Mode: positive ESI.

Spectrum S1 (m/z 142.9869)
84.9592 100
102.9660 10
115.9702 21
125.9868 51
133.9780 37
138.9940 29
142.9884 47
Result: Reads as inorganic or metal-containing ion. Eluted at 4.6 min.

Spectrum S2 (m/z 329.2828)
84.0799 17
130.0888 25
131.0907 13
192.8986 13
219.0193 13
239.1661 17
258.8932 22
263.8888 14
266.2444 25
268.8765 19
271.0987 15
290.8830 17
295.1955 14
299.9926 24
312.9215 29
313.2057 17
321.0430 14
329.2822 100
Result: Ion formula probably C18H37N2O3+. This scan alone may not settle the call. Some main peaks are unassigned, so the spectrum may be mixed. Eluted at 4.6 min.

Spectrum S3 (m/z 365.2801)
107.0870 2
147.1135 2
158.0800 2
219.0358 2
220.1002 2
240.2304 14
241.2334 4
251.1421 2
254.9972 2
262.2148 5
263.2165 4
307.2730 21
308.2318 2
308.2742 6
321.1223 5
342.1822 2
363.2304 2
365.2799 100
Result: Tentatively Lauramidopropyl betaine, CCCCCCCCCCCC(=O)NCCC[N+](C)(C)CC(=O)[O-] or a related isomer (C19H38N2O3, [M+Na]+). This scan alone may not settle the call. Eluted at 4.6 min.
Chance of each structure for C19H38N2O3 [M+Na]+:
- Lauramidopropyl betaine, CCCCCCCCCCCC(=O)NCCC[N+](C)(C)CC(=O)[O-] 0.54
- other 0.46
Peak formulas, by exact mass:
- m/z 107.0870 C8H11+
- m/z 240.2304 C15H30NO+
- m/z 365.2799 C19H38N2NaO3+ precursor

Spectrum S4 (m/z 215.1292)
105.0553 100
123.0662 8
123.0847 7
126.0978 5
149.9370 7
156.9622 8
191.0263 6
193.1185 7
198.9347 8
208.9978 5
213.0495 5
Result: Tentative formulas, best first: C11H19O4+ 0.14. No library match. Eluted at 4.7 min.

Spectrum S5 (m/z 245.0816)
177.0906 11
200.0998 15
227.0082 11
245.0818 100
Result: Ion formula probably C12H14NaO4+. This ion alone may not settle the call. Eluted at 4.7 min.

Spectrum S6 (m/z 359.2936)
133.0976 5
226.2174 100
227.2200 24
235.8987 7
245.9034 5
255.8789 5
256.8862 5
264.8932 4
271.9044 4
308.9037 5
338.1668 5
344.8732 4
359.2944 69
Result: Ion formula probably C19H39N2O4+. This scan alone may not settle the call. Eluted at 4.8 min.
Chance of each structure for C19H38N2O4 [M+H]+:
- CCCCCCCCCCCC(=O)NCCN(CCO)C(C)C(=O)O 0.09
- CCCCCCCCCCCC(=O)NCCN(CCO)CCC(=O)O 0.07
- other 0.84
Peak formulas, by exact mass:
- m/z 133.0976 C5H13N2O2+
- m/z 226.2174 C14H28NO+
- m/z 359.2944 C19H39N2O4+ precursor

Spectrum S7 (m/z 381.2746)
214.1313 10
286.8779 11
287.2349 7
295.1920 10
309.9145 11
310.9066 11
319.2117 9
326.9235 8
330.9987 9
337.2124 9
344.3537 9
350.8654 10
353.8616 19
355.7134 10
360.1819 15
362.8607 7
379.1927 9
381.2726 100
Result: Ion formula C19H38N2NaO4+; adduct and structure open. This ion alone may not settle the call. Eluted at 4.8 min.

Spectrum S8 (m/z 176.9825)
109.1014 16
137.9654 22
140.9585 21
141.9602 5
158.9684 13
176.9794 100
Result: Reads as inorganic or metal-containing ion. This scan alone may not settle the call. Eluted at 4.9 min.

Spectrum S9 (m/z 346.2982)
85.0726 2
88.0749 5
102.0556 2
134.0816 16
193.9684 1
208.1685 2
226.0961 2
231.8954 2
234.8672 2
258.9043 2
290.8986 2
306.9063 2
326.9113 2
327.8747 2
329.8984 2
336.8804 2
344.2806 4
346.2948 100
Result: Ion formula probably C19H40NO4+. This scan alone may not settle the call. Eluted at 5.0 min.

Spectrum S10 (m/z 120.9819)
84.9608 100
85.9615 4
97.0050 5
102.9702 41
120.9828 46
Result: Reads as inorganic or metal-containing ion. This scan alone may not settle the call. Eluted at 5.0 min.

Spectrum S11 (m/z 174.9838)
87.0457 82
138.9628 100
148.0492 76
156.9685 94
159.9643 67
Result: Reads as inorganic or metal-containing ion. This scan alone may not settle the call. Eluted at 5.0 min.

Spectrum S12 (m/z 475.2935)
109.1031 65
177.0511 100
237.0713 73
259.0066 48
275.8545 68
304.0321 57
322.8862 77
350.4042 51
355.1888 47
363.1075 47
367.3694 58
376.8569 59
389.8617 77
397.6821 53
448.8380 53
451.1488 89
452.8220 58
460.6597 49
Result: Ion formula probably C22H44NaO9+. This ion alone may not settle the call. Some main peaks are unassigned, so the spectrum may be mixed. Eluted at 5.0 min.

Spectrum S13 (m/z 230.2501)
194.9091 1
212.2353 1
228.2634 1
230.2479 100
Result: Ion formula C14H32NO+; adduct and structure open. This scan alone may not settle the call. Eluted at 5.0 min.

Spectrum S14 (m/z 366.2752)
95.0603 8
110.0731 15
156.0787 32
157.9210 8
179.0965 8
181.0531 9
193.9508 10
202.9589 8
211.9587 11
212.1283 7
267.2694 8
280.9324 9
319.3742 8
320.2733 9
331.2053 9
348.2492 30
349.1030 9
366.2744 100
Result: Ion formula C20H36N3O3+; adduct and structure open. This scan alone may not settle the call. Eluted at 5.0 min.

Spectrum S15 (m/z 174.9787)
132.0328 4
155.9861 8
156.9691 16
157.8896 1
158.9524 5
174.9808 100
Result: Reads as inorganic or metal-containing ion. This scan alone may not settle the call. Eluted at 5.0 min.

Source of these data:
Organism or sample type: Homo sapiens
Mass spectrometer: maXis
Method: C18 reverse phase, ESI positive, maXis
Material: facial skin swab
Extract: ethanol-water 1:1
Clinical group: healthy
Data set: Shiseido skin samples
